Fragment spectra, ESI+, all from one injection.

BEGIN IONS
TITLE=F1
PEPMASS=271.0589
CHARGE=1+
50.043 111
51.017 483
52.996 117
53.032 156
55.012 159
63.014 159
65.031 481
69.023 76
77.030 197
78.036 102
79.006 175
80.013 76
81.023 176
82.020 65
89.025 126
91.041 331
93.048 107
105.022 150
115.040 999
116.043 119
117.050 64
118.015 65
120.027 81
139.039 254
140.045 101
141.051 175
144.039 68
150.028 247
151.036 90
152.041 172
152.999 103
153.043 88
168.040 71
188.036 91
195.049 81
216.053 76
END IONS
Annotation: The ion is C15H11O5+. This scan alone may not settle the call. Much of the strong signal is not assigned to this ion. Retention time: 1.4 min.

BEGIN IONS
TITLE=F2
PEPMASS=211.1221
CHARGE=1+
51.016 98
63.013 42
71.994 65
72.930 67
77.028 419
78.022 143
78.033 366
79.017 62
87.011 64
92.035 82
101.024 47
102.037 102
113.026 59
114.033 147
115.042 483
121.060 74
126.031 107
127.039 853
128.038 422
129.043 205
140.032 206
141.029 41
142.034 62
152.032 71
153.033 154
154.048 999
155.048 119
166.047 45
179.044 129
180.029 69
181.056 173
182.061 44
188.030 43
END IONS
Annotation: The ion is C14H15N2+. This scan alone may not settle the call. Much of the strong signal is not assigned to this ion. Retention time: 1.4 min.

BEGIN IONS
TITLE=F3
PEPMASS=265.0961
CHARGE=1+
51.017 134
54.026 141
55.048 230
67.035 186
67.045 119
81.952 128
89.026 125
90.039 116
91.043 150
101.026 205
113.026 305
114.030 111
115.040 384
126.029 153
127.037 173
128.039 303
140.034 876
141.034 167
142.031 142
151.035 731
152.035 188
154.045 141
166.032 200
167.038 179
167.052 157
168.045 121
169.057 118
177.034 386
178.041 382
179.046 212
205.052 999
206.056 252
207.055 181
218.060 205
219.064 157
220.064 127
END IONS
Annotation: The ion is C16H13N2O2+. This scan alone may not settle the call. Much of the strong signal is not assigned to this ion. Retention time: 1.4 min.

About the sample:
Source: Antarctic bacteria
Mass spectrometer: Agilent QTOF
Sample metadata: medium: IMA
Study: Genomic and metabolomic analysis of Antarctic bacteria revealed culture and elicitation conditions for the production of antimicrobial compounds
